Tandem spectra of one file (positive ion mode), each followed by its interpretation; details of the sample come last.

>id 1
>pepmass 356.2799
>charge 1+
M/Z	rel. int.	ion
67.0547	0.193	C5H7+
69.0704	0.164	C5H9+
79.0546	0.201	C6H7+
81.0701	0.311	C6H9+
83.0857	0.155	C6H11+
91.0544	0.232	C7H7+
93.0700	0.704	C7H9+
95.0857	0.361	C7H11+
105.0701	0.364	C8H9+
107.0857	0.559	C8H11+
119.0856	0.519	C9H11+
121.1013	0.299
131.0856	0.230	C10H11+
133.1012	0.313	C10H13+
145.1009	0.370	C11H13+
147.1167	0.326	C11H15+
149.0961	0.139	C10H13O+
159.1173	0.351	C12H15+
161.1327	0.231	C12H17+
173.1328	0.191	C13H17+
185.1330	0.429	C14H17+
203.1435	0.252
221.1540	0.405
235.1696	0.348
239.1798	0.149	C18H23+
257.1919	0.215
275.2010	1.000	C18H27O2+ (C2H11NO2 lost)
293.2105	0.231	C18H29O3+ (C2H9NO lost)
-> Ion C20H38NO4+, likely [M+NH4]+ of C20H34O4; structure open. Confidence 0.81. tR 565 s.

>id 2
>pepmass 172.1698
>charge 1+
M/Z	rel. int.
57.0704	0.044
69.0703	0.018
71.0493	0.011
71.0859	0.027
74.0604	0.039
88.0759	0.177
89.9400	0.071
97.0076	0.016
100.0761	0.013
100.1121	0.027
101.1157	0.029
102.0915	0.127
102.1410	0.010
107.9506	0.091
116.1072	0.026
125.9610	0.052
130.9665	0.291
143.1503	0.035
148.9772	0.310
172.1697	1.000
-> Ion C10H22NO+, likely [M+H]+ of C10H21NO; structure open. tR 566 s.

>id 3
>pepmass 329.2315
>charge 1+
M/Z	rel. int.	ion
55.0184	0.162	C3H3O+
55.0548	0.103	C4H7+
57.0341	0.055	C3H5O+
67.0546	0.312	C5H7+
69.0702	0.111	C5H9+
71.0495	0.048	C4H7O+
79.0545	0.137	C6H7+
81.0701	0.176	C6H9+
83.0494	0.318	C5H7O+
83.0857	0.066	C6H11+
87.0442	0.282	C4H7O2+
91.0543	0.034
93.0700	0.207	C7H9+
95.0856	0.162	C7H11+
97.0649	0.051	C6H9O+
97.1013	0.083	C7H13+
107.0857	0.036
109.1013	0.779	C8H13+
111.0807	0.032
119.0857	0.078	C9H11+
121.1013	0.143
125.0962	0.464	C8H13O+
137.0963	0.087	C9H13O+
139.1118	0.139	C9H15O+
155.1068	0.752	C9H15O2+
157.1225	0.770	C9H17O2+
173.1174	1.000	C9H17O3+
293.2113	0.062	C18H29O3+ (2 H2O lost)
-> Ion C18H33O5+, likely [M+H]+ of C18H32O5; structure open. Confidence 0.82. tR 566 s.

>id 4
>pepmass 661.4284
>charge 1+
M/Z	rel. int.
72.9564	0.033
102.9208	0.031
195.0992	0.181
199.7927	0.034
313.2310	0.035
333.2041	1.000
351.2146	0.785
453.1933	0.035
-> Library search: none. Formula candidates: C36H62NaO9+ 0.39. tR 567 s.

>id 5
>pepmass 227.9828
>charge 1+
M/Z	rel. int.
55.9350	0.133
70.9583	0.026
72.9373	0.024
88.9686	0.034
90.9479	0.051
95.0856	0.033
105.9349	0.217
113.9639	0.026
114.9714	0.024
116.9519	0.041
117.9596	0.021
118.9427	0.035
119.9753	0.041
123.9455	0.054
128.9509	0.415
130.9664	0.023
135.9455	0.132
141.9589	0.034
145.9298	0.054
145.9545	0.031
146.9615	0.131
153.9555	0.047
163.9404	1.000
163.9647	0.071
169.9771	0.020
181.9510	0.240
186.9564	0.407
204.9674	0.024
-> Reads as inorganic or metal-containing ion. Confidence 0.80. tR 569 s.

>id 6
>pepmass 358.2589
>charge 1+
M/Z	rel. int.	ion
55.0548	0.197	C4H7+
67.0547	0.171	C5H7+
79.0547	0.188	C6H7+
81.0337	1.000	C5H5O+
81.0701	0.217	C6H9+
83.0494	0.121	C5H7O+
83.0859	0.478	C6H11+
91.0543	0.188	C7H7+
95.0493	0.375	C6H7O+
97.1015	0.230	C7H13+
105.0702	0.191	C8H9+
107.0858	0.117	C8H11+
111.0808	0.149	C7H11O+
119.0857	0.298	C9H11+
125.0963	0.111	C8H13O+
129.0704	0.154	C10H9+
131.0860	0.169	C10H11+
133.1014	0.107	C10H13+
147.1171	0.190	C11H15+
149.0967	0.131	C10H13O+
157.1017	0.201	C12H13+
175.1118	0.233	C12H15O+
193.1225	0.491	C12H17O2+
211.1329	0.183	C12H19O3+
277.1803	0.443	C17H25O3+ (C2H11NO2 lost)
295.1906	0.137	C17H27O4+ (C2H9NO lost)
295.2279	0.108	C18H31O3+ (CH5NO2 lost)
308.2209	0.158
-> Best ion formula, uncertain: C19H36NO5+. A better scan would help confirm this. Confidence 0.84. tR 570 s.

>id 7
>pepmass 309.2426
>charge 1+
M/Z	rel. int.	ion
67.0546	0.430	C5H7+
69.0702	0.182	C5H9+
71.0859	0.388	C5H11+
79.0545	0.265	C6H7+
81.0702	0.416	C6H9+
83.0858	0.196	C6H11+
85.0651	0.202	C5H9O+
85.1012	0.187	C6H13+
93.0701	0.410	C7H9+
95.0492	0.195	C6H7O+
95.0858	0.311	C7H11+
97.1013	0.266	C7H13+
99.0805	0.358	C6H11O+
107.0856	0.423	C8H11+
109.1012	0.298	C8H13+
121.1012	0.271
123.0804	0.171	C8H11O+
125.0962	0.316	C8H13O+
135.1169	0.284	C10H15+
147.1168	0.201	C11H15+
151.1119	0.292	C10H15O+
161.1326	0.207	C12H17+
165.1277	0.200	C11H17O+
245.0470	0.470
273.1852	0.169
277.2166	1.000	C18H29O2+ (CH4O lost)
291.1957	0.423
309.2429	0.264	C19H33O3+ precursor
-> Tentatively the lipid FA 18:3;O methyl ester (C19H32O3, [M+H]+). Confidence 0.62. tR 571 s.

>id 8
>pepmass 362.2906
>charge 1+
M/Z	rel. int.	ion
67.0547	0.538	C5H7+
71.0495	0.607	C4H7O+
71.0860	0.361	C5H11+
81.0701	0.670	C6H9+
83.0858	0.240	C6H11+
93.0700	0.216	C7H9+
95.0857	0.217	C7H11+
97.1014	0.316	C7H13+
99.0805	0.238	C6H11O+
107.0856	0.283	C8H11+
109.1014	0.531	C8H13+
121.1014	0.161
123.1172	0.176	C9H15+
125.0962	0.521	C8H13O+
135.1169	0.235	C10H15+
149.1329	0.427	C11H17+
151.1119	0.170	C10H15O+
155.1068	0.809	C9H15O2+
155.1430	0.655	C10H19O+
159.1167	0.206	C12H15+
173.1175	1.000	C9H17O3+
177.1272	0.252	C12H17O+
187.1329	0.269	C10H19O3+
195.1381	0.678	C12H19O2+
203.1277	0.346	C10H19O4+
227.1639	0.302
277.2168	0.884	C18H29O2+ (CH11NO3 lost)
309.2437	0.225	C19H33O3+ (2 H2O + NH3 lost)
-> Tentatively the lipid FA 19:1;O3 (C19H36O5, [M+NH4]+). Confidence 0.63. tR 572 s.

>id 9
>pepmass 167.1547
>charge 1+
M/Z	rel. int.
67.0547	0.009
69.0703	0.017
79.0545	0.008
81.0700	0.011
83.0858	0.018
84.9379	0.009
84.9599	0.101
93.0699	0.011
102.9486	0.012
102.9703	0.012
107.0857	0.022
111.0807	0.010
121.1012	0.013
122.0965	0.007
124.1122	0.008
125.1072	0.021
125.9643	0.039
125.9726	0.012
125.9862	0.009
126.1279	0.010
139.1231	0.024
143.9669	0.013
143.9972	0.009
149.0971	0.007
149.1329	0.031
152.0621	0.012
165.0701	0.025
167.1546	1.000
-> Best ion formula, uncertain: C10H19N2+. This spectrum alone may not be enough to confirm it. tR 574 s.

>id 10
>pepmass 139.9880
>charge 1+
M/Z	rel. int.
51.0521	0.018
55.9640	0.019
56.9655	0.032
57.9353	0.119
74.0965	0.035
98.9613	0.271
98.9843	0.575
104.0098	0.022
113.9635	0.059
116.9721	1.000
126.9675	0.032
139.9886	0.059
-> Reads as inorganic or metal-containing ion. Confidence 0.80. tR 582 s.

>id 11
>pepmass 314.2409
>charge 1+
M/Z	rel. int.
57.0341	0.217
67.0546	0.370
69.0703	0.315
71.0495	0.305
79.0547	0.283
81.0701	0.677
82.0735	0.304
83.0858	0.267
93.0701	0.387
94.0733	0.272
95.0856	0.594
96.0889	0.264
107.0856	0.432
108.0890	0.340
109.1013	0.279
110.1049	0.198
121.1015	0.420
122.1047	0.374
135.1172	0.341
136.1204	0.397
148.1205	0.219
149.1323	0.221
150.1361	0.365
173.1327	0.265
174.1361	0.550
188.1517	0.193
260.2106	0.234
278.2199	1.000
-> Composition C18H33O4+; not identified further. The selected precursor is its M+1 isotope peak. tR 590 s.

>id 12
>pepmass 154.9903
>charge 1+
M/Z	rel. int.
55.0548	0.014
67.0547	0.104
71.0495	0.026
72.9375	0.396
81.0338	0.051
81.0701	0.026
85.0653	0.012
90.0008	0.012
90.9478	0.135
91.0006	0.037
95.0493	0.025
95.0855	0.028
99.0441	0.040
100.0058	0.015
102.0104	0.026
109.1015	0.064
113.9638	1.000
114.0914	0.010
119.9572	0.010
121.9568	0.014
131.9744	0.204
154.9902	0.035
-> Reads as inorganic or metal-containing ion. Confidence 0.80. tR 592 s.

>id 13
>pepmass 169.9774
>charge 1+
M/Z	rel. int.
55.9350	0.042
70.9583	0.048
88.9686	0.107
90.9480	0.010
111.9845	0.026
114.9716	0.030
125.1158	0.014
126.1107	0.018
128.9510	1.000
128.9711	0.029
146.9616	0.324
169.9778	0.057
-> Reads as inorganic or metal-containing ion. Confidence 0.80. tR 593 s.

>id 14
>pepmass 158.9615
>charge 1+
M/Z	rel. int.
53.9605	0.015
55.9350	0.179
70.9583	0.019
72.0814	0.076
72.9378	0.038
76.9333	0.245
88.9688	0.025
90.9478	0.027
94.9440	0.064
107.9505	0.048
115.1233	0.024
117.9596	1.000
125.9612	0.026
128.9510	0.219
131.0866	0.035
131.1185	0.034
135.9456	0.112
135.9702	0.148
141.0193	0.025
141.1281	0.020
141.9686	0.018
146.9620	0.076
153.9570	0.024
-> Reads as inorganic or metal-containing ion. Confidence 0.80. tR 596 s.

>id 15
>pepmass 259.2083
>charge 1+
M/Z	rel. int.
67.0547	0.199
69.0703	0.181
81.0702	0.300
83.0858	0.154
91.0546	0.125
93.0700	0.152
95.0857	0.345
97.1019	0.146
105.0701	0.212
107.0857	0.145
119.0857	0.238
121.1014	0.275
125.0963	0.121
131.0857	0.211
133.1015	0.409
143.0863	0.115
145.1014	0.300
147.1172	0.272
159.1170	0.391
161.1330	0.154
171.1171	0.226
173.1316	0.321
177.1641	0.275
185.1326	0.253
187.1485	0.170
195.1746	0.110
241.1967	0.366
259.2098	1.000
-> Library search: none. Formula: undetermined. Precursor loses H2O to 241.1967. Low-mass fragments fit 143.0863 C11H11+, 97.1019 C7H13+, 83.0858 C6H11+, 69.0703 C5H9+. tR 596 s.

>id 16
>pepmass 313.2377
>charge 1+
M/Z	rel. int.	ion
55.0548	0.215	C4H7+
67.0546	0.390	C5H7+
69.0703	0.368	C5H9+
79.0545	0.256	C6H7+
81.0701	0.680	C6H9+
83.0858	0.517	C6H11+
93.0700	0.641	C7H9+
95.0856	0.792	C7H11+
97.0649	0.158	C6H9O+
105.0699	0.235	C8H9+
107.0856	0.438	C8H11+
109.1013	0.298	C8H13+
111.0806	0.287	C7H11O+
119.0856	0.227	C9H11+
121.1013	0.500
129.0912	0.240	C7H13O2+
133.1013	0.297	C10H13+
135.1169	0.493	C10H15+
147.1171	0.431	C11H15+
149.1326	0.354	C11H17+
161.1324	0.188	C12H17+
165.1273	0.161	C11H17O+
171.1170	0.166	C13H15+
189.1278	0.164
207.1378	0.158
259.2060	0.194	C18H27O+ (3 H2O lost)
277.2166	1.000	C18H29O2+ (2 H2O lost)
295.2271	0.329	C18H31O3+ (H2O lost)
-> Tentatively the lipid FA 18:1;O3 (C18H34O5, [M+H-H2O]+). Confidence 0.51. tR 597 s.

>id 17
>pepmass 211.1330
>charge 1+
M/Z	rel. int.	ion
55.0549	0.108	C4H7+
67.0546	0.128	C5H7+
69.0339	0.063	C4H5O+
69.0704	0.072	C5H9+
79.0547	0.114	C6H7+
81.0338	0.559	C5H5O+
81.0702	0.217	C6H9+
83.0494	0.162	C5H7O+
83.0858	0.298	C6H11+
91.0542	0.107	C7H7+
93.0699	0.075	C7H9+
95.0493	0.265	C6H7O+
95.0857	0.095	C7H11+
105.0699	0.146	C8H9+
111.0808	0.101	C7H11O+
111.9845	0.063
119.0855	0.173	C9H11+ (C3H8O3 lost)
119.9572	0.086
128.9509	1.000
129.0697	0.061	C10H9+ (C2H10O3 lost)
131.0858	0.093	C10H11+ (C2H8O3 lost)
133.1014	0.118	C10H13+ (C2H6O3 lost)
146.9615	0.343
147.1174	0.119	C11H15+ (CH2O2 + H2O lost)
157.1012	0.148	C12H13+ (3 H2O lost)
175.1120	0.173	C12H15O+ (2 H2O lost)
193.1226	0.426	C12H17O2+ (H2O lost)
211.1311	0.163	C12H19O3+ precursor
-> Ion C12H19O3+, likely [M+H]+ of C12H18O3; structure open. Confidence 0.93. tR 599 s.
Ranked candidates for C12H18O3 [M+H]+: 2-furan-octanoic acid, O=C(O)CCCCCCCc1ccco1: 0.38 | something else: 0.62

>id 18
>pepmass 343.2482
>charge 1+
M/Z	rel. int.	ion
67.0547	0.107	C5H7+
69.0703	0.215	C5H9+
71.0859	0.317	C5H11+
79.0545	0.043	C6H7+
81.0702	0.080	C6H9+
83.0494	0.038
93.0701	0.072	C7H9+
95.0857	0.082	C7H11+
99.0806	0.231	C6H11O+
109.1014	0.197	C8H13+
119.0856	0.060	C9H11+
123.0804	0.047	C8H11O+
125.0964	0.039
133.1012	0.036
137.0963	0.070	C9H13O+
139.1119	0.271	C9H15O+
151.0758	0.055	C9H11O2+
151.1119	0.160	C10H15O+
155.1068	0.170	C9H15O2+
159.1172	0.039
165.1275	0.135	C11H17O+
171.1382	1.000	C10H19O2+
173.1175	0.197	C9H17O3+
177.1276	0.079	C12H17O+
237.1487	0.034
275.2012	0.086	C18H27O2+ (CH8O3 lost)
293.2114	0.457	C18H29O3+ (CH6O2 lost)
311.2225	0.039
-> Tentatively the lipid FA 18:2;O3 methyl ester (C19H34O5, [M+H]+). Confidence 0.59. tR 599 s.

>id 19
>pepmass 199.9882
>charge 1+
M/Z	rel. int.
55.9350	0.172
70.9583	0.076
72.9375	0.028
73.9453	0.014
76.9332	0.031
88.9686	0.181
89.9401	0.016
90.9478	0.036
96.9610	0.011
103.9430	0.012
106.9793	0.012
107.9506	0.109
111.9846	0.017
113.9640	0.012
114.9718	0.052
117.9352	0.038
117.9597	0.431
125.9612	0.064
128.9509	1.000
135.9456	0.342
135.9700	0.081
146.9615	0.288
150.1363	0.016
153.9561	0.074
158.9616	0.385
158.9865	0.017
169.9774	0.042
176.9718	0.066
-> Reads as inorganic or metal-containing ion. Confidence 0.80. tR 601 s.

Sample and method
MS platform: Q Exactive
Sample metadata: material: Tomato; method: reverse phase C18, positive ESI, Q Exactive; extract: methanol-water 1:1
Project: Burger ingredients common human diet
